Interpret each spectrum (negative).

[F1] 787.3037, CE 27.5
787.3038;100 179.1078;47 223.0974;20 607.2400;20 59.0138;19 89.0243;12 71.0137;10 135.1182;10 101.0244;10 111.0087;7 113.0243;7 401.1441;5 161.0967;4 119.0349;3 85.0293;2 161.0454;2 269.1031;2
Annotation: Tentative composition C36H51O19-. Confidence 0.81.
Peak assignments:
  59.0138 = C2H3O2-
  71.0137 = C3H3O2-
  85.0293 = C4H5O2-
  89.0243 = C3H5O3-
  101.0244 = C4H5O3-
  111.0087 = C5H3O3-
  113.0243 = C5H5O3-
  119.0349 = C4H7O4-
  135.1182 = C10H15-
  161.0454 = C6H9O5-
  161.0967 = C11H13O-
  179.1078 = C11H15O2-
  223.0974 = C12H15O4-
  269.1031 = C13H17O6-
  401.1441 = C18H25O10-
  607.2400 = C30H39O13-
  787.3038 = C36H51O19- precursor

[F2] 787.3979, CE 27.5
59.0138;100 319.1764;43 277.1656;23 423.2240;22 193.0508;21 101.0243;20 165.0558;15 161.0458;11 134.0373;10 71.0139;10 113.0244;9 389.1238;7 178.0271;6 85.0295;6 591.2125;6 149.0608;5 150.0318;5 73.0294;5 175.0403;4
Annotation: Tentative composition C35H63O19-. Confidence 0.51.
Peak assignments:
  59.0138 = C2H3O2-
  71.0139 = C3H3O2-
  73.0294 = C3H5O2-
  85.0295 = C4H5O2-
  101.0243 = C4H5O3-
  113.0244 = C5H5O3-
  134.0373 = C8H6O2-•
  149.0608 = C9H9O2-
  161.0458 = C6H9O5-
  165.0558 = C9H9O3-
  175.0403 = C10H7O3-
  193.0508 = C10H9O4-
  277.1656 = C13H25O6-
  319.1764 = C15H27O7-
  389.1238 = C20H21O8-
  423.2240 = C19H35O10-
  591.2125 = C22H39O18-

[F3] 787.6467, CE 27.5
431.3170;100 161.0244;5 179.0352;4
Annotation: Tentative composition C49H87O7-.
Peak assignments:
  161.0244 = C9H5O3-
  179.0352 = C9H7O4-
  431.3170 = C27H43O4-

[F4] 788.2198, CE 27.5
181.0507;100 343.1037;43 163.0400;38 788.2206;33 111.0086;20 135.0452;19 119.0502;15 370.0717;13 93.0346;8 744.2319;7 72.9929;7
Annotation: Fragments with one fitting formula: 111.0086 C5H3O3-, 93.0346 C6H5O-, 72.9929 C2HO3-.

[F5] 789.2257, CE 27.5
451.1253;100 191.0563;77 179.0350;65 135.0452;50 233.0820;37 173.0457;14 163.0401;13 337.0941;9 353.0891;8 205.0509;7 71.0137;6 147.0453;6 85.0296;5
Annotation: Tentative composition C37H41O19-. Confidence 0.51.
Peak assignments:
  71.0137 = C3H3O2-
  85.0296 = C4H5O2-
  135.0452 = C8H7O2-
  147.0453 = C9H7O2-
  163.0401 = C9H7O3-
  173.0457 = C7H9O5-
  179.0350 = C9H7O4-
  191.0563 = C7H11O6-
  205.0509 = C11H9O4-
  233.0820 = C13H13O4-
  337.0941 = C16H17O8-
  353.0891 = C16H17O9-
  451.1253 = C21H23O11-

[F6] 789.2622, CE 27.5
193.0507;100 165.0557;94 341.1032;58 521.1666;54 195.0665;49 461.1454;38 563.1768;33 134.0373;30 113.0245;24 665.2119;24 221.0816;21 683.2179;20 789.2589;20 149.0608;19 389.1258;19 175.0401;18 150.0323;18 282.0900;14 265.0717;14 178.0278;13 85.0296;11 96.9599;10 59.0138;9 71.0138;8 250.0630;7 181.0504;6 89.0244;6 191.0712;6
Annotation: Tentative composition C38H45O18-. Confidence 0.63.
Peak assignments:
  59.0138 = C2H3O2-
  71.0138 = C3H3O2-
  85.0296 = C4H5O2-
  89.0244 = C3H5O3-
  113.0245 = C5H5O3-
  134.0373 = C8H6O2-•
  149.0608 = C9H9O2-
  150.0323 = C8H6O3-•
  165.0557 = C9H9O3-
  175.0401 = C10H7O3-
  178.0278 = C9H6O4-•
  181.0504 = C9H9O4-
  191.0712 = C11H11O3-
  193.0507 = C10H9O4-
  195.0665 = C10H11O4-
  221.0816 = C12H13O4-
  265.0717 = C13H13O6-
  282.0900 = C17H14O4-•
  341.1032 = C19H17O6-
  389.1258 = C20H21O8-
  461.1454 = C23H25O10-
  521.1666 = C25H29O12-
  563.1768 = C27H31O13-
  665.2119 = C31H37O16-
  683.2179 = C31H39O17-
  789.2589 = C38H45O18- precursor

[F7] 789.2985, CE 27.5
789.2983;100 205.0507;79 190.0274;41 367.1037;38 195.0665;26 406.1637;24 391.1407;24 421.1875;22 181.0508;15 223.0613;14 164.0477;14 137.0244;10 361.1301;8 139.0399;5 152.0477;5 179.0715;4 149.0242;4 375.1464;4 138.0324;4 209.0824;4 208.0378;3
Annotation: Tentative composition C39H49O17-. Confidence 0.70.
Peak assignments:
  137.0244 = C7H5O3-
  139.0399 = C7H7O3-
  149.0242 = C8H5O3-
  164.0477 = C9H8O3-•
  179.0715 = C10H11O3-
  181.0508 = C9H9O4-
  190.0274 = C10H6O4-•
  195.0665 = C10H11O4-
  205.0507 = C11H9O4-
  209.0824 = C11H13O4-
  223.0613 = C11H11O5-
  361.1301 = C19H21O7-
  367.1037 = C17H19O9-
  375.1464 = C20H23O7-
  391.1407 = C20H23O8-
  406.1637 = C21H26O8-•
  421.1875 = C22H29O8-
  789.2983 = C39H49O17- precursor

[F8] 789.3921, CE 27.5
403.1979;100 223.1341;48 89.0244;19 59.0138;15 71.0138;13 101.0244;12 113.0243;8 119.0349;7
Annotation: Fragments with one fitting formula: 113.0243 C5H5O3-, 101.0244 C4H5O3-, 89.0244 C3H5O3-, 71.0138 C3H3O2-, 59.0138 C2H3O2-. Often a marker: 89.0244 (lactate); isomers are possible.

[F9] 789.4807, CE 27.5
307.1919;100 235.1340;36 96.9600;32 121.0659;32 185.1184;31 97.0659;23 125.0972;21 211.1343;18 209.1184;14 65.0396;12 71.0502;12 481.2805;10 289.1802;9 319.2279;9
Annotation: Fragments with one fitting formula: 125.0972 C8H13O-, 121.0659 C8H9O-, 97.0659 C6H9O-, 71.0502 C4H7O-, 65.0396 C5H5-.

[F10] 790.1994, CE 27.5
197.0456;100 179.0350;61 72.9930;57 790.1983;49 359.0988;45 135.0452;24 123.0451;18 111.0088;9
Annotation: Fragments with one fitting formula: 123.0451 C7H7O2-, 111.0088 C5H3O3-, 72.9930 C2HO3-.

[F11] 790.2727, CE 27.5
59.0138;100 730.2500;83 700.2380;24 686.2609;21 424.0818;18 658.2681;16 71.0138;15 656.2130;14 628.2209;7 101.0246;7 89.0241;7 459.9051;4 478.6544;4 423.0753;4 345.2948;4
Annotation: Mass differences fit C2H4O2 to 730.2500. Fragments with one fitting formula: 101.0246 C4H5O3-, 89.0241 C3H5O3-, 71.0138 C3H3O2-, 59.0138 C2H3O2-.

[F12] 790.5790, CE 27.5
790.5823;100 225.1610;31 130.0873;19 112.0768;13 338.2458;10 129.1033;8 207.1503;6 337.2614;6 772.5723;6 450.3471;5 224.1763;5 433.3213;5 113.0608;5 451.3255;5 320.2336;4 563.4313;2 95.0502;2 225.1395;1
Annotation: Fragments with one fitting formula: 130.0873 C6H12NO2-, 129.1033 C6H13N2O-, 113.0608 C6H9O2-, 112.0768 C6H10NO-, 95.0502 C6H7O-.

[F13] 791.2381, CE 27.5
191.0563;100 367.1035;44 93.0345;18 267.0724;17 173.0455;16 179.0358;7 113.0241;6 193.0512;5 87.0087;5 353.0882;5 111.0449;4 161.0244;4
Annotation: Fragments with one fitting formula: 113.0241 C5H5O3-, 93.0345 C6H5O-. Often a marker: 93.0345 (phenolate); isomers are possible.

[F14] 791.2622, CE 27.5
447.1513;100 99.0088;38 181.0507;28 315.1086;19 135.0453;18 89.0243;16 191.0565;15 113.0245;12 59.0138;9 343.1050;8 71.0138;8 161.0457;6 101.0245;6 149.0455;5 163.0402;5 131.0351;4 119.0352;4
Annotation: Tentative composition C34H47O21-. Confidence 0.60.
Peak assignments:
  59.0138 = C2H3O2-
  71.0138 = C3H3O2-
  89.0243 = C3H5O3-
  99.0088 = C4H3O3-
  101.0245 = C4H5O3-
  113.0245 = C5H5O3-
  119.0352 = C4H7O4-
  131.0351 = C5H7O4-
  135.0453 = C8H7O2-
  149.0455 = C5H9O5-
  161.0457 = C6H9O5-
  163.0402 = C9H7O3-
  181.0507 = C9H9O4-
  191.0565 = C7H11O6-
  315.1086 = C14H19O8-
  343.1050 = C15H19O9-
  447.1513 = C19H27O12-

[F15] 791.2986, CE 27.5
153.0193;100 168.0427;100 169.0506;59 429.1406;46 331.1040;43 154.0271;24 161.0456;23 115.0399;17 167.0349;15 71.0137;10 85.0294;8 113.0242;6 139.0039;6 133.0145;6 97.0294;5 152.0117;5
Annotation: Fragments with one fitting formula: 115.0399 C5H7O3-, 113.0242 C5H5O3-, 85.0294 C4H5O2-, 71.0137 C3H3O2-.

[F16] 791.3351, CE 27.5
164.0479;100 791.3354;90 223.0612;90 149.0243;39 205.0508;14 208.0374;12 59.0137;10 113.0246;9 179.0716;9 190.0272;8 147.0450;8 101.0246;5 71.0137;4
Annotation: Tentative composition C36H55O19-. Confidence 0.51.
Peak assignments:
  59.0137 = C2H3O2-
  71.0137 = C3H3O2-
  101.0246 = C4H5O3-
  113.0246 = C5H5O3-
  147.0450 = C9H7O2-
  149.0243 = C8H5O3-
  164.0479 = C9H8O3-•
  179.0716 = C10H11O3-
  205.0508 = C11H9O4-
  208.0374 = C10H8O5-•
  223.0612 = C11H11O5-
  791.3354 = C36H55O19- precursor

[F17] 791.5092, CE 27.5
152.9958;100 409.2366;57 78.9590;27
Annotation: Tentative composition C41H76O12P-. Confidence 0.77.
Peak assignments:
  78.9590 = O3P-
  152.9958 = C3H6O5P-
  409.2366 = C19H38O7P-

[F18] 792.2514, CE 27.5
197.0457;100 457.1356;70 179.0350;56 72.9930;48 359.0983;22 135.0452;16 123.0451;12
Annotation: Fragments with one fitting formula: 123.0451 C7H7O2-, 72.9930 C2HO3-.

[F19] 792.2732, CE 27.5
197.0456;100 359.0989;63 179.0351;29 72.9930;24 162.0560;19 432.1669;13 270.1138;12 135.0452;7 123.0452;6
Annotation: Fragments with one fitting formula: 123.0452 C7H7O2-, 72.9930 C2HO3-.

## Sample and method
Species named by the depositors: Coptis chinensis
Mass spectrometer: Q Exactive
Title: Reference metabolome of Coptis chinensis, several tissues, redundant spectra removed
